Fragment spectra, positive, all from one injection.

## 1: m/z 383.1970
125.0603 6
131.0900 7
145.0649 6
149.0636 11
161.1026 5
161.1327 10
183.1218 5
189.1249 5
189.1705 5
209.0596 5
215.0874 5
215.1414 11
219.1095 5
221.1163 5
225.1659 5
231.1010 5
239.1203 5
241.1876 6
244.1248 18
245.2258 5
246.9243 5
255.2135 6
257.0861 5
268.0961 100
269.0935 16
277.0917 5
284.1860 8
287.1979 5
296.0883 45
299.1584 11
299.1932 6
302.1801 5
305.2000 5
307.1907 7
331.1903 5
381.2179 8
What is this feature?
Best ion formula, uncertain: C22H27N2O4+. RT 4.1 min.
Peak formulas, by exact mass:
- 125.0603: C7H9O2+
- 145.0649: C10H9O+
- 161.1327: C12H17+
- 209.0596: C14H9O2+
- 231.1010: C14H15O3+
- 244.1248: C19H16+•
- 268.0961: C16H14NO3+
- 269.0935: C15H13N2O3+

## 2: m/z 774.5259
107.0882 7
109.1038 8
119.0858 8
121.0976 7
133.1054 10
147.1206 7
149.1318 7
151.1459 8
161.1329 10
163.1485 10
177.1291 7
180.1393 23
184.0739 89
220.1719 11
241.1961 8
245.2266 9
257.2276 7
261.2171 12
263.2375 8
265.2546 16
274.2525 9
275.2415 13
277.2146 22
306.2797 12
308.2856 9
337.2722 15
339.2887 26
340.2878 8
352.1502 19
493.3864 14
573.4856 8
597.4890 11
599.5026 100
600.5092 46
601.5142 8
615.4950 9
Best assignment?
Best ion formula, uncertain: C41H77NO10P+. Likely class: Glycerophospholipids. RT 8.2 min.
Peak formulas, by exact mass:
- 119.0858: C9H11+
- 149.1318: C11H17+
- 161.1329: C12H17+
- 163.1485: C12H19+
- 180.1393: C11H18NO+
- 184.0739: C5H15NO4P+
- 241.1961: C18H25+
- 245.2266: C18H29+
- 257.2276: C19H29+
- 263.2375: C18H31O+
- 274.2525: C19H32N+
- 306.2797: C20H36NO+
- 339.2887: C21H39O3+
- 573.4856: C37H65O4+
- 599.5026: C39H67O4+
- 600.5092: C35H71NO4P+

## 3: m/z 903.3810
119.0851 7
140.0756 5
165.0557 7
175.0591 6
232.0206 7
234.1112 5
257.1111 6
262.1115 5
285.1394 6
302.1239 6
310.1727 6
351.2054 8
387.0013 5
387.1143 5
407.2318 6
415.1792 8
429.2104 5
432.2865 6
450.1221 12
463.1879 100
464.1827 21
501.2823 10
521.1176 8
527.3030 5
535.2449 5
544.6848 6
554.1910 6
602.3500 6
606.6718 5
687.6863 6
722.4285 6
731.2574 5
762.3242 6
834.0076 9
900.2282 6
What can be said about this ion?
Best ion formula, uncertain: C50H48N12NaO4+. RT 3.8 min.
Peak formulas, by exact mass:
- 119.0851: C9H11+
- 165.0557: C9H9O3+
- 175.0591: C6H8N4NaO+
- 554.1910: C30H25N7NaO3+

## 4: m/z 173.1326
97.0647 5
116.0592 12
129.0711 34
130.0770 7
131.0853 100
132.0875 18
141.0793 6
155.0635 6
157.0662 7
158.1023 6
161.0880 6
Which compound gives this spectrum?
Best ion formula, uncertain: C13H17+. This spectrum alone may not be enough to confirm it. RT 6.6 min.
Peak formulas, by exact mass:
- 129.0711: C10H9+
- 131.0853: C10H11+

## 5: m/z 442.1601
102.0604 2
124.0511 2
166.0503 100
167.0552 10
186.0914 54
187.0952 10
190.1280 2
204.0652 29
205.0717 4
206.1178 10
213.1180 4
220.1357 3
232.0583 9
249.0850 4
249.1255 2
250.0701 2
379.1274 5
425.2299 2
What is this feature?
Tentative formulas, best first: C22H24N3O7+ (score 0.54, explains 86%). Top candidate: [M+H]+ of C22H23N3O7. Assuming C22H24N3O7+: fragments: 379.1274 C21H19N2O5+, 206.1178 C12H16NO2+, 205.0717 C8H13O6+, 204.0652 C11H10NO3+, 186.0914 C12H12NO+, 166.0503 C8H8NO3+. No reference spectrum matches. RT 3.0 min.

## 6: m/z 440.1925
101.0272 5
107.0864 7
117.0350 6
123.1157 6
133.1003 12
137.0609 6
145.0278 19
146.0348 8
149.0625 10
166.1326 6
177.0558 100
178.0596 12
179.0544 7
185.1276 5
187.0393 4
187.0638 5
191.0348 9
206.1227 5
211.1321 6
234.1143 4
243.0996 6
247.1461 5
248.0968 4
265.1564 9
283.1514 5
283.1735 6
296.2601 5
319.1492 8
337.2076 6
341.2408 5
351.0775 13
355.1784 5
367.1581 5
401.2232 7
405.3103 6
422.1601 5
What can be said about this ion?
Small ions: 137.0609 C8H9O2+, 107.0864 C8H11+. Formula: undetermined. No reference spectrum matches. RT 4.4 min.

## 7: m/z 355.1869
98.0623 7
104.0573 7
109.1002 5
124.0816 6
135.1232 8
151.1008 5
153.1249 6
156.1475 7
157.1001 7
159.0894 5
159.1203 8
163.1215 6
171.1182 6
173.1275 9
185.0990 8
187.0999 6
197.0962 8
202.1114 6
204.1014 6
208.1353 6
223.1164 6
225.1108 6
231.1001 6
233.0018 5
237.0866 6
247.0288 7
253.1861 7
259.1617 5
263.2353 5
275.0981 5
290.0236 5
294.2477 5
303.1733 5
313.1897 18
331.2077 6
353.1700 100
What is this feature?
Best ion formula, uncertain: C20H28NaO4+. RT 4.5 min.

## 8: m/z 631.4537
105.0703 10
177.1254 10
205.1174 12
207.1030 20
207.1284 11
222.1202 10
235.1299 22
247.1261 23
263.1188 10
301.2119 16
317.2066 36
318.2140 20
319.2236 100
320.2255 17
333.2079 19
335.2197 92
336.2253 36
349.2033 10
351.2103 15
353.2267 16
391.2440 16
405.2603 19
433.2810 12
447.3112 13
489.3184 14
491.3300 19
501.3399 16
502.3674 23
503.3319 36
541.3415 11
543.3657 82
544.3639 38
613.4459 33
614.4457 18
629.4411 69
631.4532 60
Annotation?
Mass differences fit H2O to 613.4459. Small ions: 105.0703 C8H9+. Formula: undetermined. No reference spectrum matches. RT 7.8 min.

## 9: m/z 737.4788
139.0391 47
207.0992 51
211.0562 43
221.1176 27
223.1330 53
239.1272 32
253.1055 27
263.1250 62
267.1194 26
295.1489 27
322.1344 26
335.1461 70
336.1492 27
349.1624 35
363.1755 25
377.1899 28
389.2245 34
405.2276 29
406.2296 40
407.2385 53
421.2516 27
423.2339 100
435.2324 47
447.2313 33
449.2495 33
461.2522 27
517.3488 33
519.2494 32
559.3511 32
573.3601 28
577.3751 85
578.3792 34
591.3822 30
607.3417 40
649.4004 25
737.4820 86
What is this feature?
Tentative formulas, best first: C36H69N2O13+ (score 0.10, explains 91%). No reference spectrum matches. RT 7.6 min.

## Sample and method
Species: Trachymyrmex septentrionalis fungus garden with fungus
Acquired on: maXis
Strain: JKS1884
Method: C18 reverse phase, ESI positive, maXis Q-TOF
Material: fungus garden
Extract: dichloromethane-methanol 2:1
Project: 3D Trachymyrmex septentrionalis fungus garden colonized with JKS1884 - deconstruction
